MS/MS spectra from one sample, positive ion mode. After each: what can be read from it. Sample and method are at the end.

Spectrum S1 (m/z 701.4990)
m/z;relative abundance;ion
147.118;4;
255.212;5;C19H27+
271.205;3;
273.220;6;
287.243;3;
297.222;21;C21H29O+
298.227;5;
315.232;92;C21H31O2+
316.237;19;
317.245;4;
333.243;100;C21H33O3+
334.247;25;
335.254;4;
351.254;14;C21H35O4+
352.257;4;
Result: Ion formula probably C42H69O8+. Class: Steroids and steroid derivatives. (p = 0.78). tR 359 s.

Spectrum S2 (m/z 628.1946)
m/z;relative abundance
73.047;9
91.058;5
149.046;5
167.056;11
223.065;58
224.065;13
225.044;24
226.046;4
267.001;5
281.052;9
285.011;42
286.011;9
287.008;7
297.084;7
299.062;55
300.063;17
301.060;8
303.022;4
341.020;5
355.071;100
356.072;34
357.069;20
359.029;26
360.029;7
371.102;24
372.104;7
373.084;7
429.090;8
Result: Reads as siloxane background ion. (p = 0.95). tR 564 s.

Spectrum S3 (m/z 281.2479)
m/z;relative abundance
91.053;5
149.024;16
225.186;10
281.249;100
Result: Ion formula probably C18H33O2+. tR 453 s.

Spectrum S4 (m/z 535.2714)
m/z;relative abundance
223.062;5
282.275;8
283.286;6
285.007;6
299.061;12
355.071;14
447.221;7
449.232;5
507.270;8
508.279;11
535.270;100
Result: Reads as siloxane background ion. (p = 0.95). tR 534 s.

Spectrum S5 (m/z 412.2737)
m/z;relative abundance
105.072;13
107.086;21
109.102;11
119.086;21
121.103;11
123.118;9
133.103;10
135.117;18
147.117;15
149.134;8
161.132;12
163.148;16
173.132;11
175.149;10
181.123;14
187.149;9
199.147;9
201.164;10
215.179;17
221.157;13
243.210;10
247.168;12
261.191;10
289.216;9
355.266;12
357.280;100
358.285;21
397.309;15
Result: Low-mass fragments fit 173.132 C13H17+, 163.148 C12H19+, 161.132 C12H17+, 147.117 C11H15+, 135.117 C10H15+, 123.118 C9H15+, 119.086 C9H11+, 109.102 C8H13+, 107.086 C8H11+. tR 398 s.

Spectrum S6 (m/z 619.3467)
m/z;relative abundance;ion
148.074;12;C7H11NNaO+
180.103;9;C10H14NO2+
202.085;56;C10H13NNaO2+
203.089;6;
313.154;11;
315.169;100;C16H24N2NaO3+
316.172;18;
325.155;6;C19H21N2O3+
327.169;31;
328.172;6;
475.994;5;
477.991;9;
540.006;21;
558.017;8;
617.332;5;
619.347;27;C33H48N4NaO6+ precursor
Result: [M+Na]+ of C33H48N4O6, probably Stercobilinogen, CCC1C(=O)NC(Cc2[nH]c(Cc3[nH]c(CC4NC(=O)C(C)C4CC)c(C)c3CCC(=O)O)c(CCC(=O)O)c2C)C1C. (p = 0.71). tR 362 s.
Structure candidates for C33H48N4O6 [M+Na]+, most likely first: Stercobilinogen, CCC1C(=O)NC(Cc2[nH]c(Cc3[nH]c(CC4NC(=O)C(C)C4CC)c(C)c3CCC(=O)O)c(CCC(=O)O)c2C)C1C: 0.71; other: 0.29

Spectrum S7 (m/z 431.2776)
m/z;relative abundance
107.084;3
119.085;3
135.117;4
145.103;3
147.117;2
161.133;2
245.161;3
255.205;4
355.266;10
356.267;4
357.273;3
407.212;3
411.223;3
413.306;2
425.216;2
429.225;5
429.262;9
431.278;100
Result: Composition C24H40NaO5+; not identified further. tR 352 s.

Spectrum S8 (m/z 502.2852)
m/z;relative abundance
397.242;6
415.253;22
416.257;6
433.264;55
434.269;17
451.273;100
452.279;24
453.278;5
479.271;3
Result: Formula candidates: C25H44NO7S+ 0.61. Under C25H44NO7S+: fragment formulas: 433.264 C22H41O6S+, 415.253 C22H39O5S+, 397.242 C22H37O4S+. tR 450 s.

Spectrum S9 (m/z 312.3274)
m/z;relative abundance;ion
88.076;26;C4H10NO+
310.309;5;
312.327;100;C20H42NO+ precursor
Result: C20H42NO+; most likely C20H41NO as [M+H]+. No structure assigned. (p = 0.82). tR 558 s.
Structure candidates for C20H41NO [M+H]+, most likely first: 4-hexadecylmorpholine, CCCCCCCCCCCCCCCCN1CCOCC1: 0.34; other: 0.66

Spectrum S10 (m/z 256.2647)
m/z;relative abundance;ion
88.075;16;C4H10NO+
102.092;8;C5H12NO+
116.108;5;C6H14NO+
130.125;5;
144.141;5;
256.264;100;C16H34NO+ precursor
Result: [M+H]+ of C16H33NO; probably Palmitamide, CCCCCCCCCCCCCCCC(N)=O or a near isomer. Class: Fatty Acyls. (p = 0.76). tR 496 s.
Structure candidates for C16H33NO [M+H]+, most likely first: Palmitamide, CCCCCCCCCCCCCCCC(N)=O: 0.76; other: 0.24

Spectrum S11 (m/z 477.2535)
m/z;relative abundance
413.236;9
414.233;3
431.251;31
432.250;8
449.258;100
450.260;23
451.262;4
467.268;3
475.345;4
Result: Formula candidates: C32H33N2O2+ 0.46. Mass differences fit CO to 449.258. tR 362 s.

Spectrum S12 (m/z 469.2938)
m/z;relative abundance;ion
98.984;32;H4O4P+
116.994;4;
155.011;100;C3H8O5P+
156.015;3;
173.020;12;
229.046;4;
Result: A weak lead: LPG O-16:1, C22H45O8P, [M+H]+. (p = 0.69). tR 455 s.

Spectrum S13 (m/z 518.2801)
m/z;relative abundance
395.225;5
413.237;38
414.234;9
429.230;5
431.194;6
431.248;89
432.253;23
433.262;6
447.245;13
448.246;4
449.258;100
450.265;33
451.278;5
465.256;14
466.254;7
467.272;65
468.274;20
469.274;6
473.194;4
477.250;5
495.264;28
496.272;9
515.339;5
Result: Formula candidates: C25H44NO8S+ 0.16. tR 375 s.

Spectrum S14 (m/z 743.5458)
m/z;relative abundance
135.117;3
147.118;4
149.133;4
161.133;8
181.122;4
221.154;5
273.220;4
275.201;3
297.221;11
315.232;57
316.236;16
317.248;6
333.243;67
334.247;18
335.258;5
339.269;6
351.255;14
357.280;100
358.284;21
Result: Formula candidates: C43H76NaO8+ 0.22. Low-mass fragments fit 161.133 C12H17+. tR 361 s.

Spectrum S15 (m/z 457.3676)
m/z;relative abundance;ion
95.086;5;C7H11+
109.101;8;C8H13+
119.085;9;C9H11+
121.100;14;
133.104;9;
135.118;15;
147.118;7;C11H15+
149.136;5;
159.119;7;
161.135;5;
163.149;9;C12H19+
175.149;7;C13H19+
189.164;29;C14H21+
190.168;6;
191.179;55;C14H23+
192.180;7;
201.166;8;
203.180;100;C15H23+
204.184;15;
205.195;10;C15H25+
217.197;8;
221.191;8;C15H25O+
231.178;5;
231.214;10;
235.168;8;
249.186;26;C16H25O2+
439.358;8;C30H47O2+ loss of H2O
440.365;5;
Result: Tentatively Oleanolic acid, CC1(C)CCC2(C(=O)O)CCC3(C)C(=CCC4C5(C)CCC(O)C(C)(C)C5CCC43C)C2C1 or a related isomer (C30H48O3, [M+H]+). Class: Prenol lipids. (p = 0.69). tR 489 s.
Structure candidates for C30H48O3 [M+H]+, most likely first: Oleanolic acid, CC1(C)CCC2(C(=O)O)CCC3(C)C(=CCC4C5(C)CCC(O)C(C)(C)C5CCC43C)C2C1: 0.21; Ursolic acid, CC1CCC2(C(=O)O)CCC3(C)C(=CCC4C5(C)CCC(O)C(C)(C)C5CCC43C)C2C1C: 0.12; Katonic acid, CC1(C(=O)O)CCC2(C)CCC3(C)C(=CCC4C5(C)CCC(O)C(C)(C)C5CCC43C)C2C1: 0.07; Ursolic acid (Malol), CC1CC(C(=O)O)C2CCC3(C)C(=CCC4C5(C)CCC(O)C(C)(C)C5CCC43C)C2C1C: 0.05; Oleanolic Acid (Caryophyllin), CC1(C)CC(C(=O)O)C2CCC3(C)C(=CCC4C5(C)CCC(O)C(C)(C)C5CCC43C)C2C1: 0.05; other: 0.50

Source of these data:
Organism: Rattus norvegicus
Acquired on: impact
Method: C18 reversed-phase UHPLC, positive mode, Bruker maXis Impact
Material: cecal content
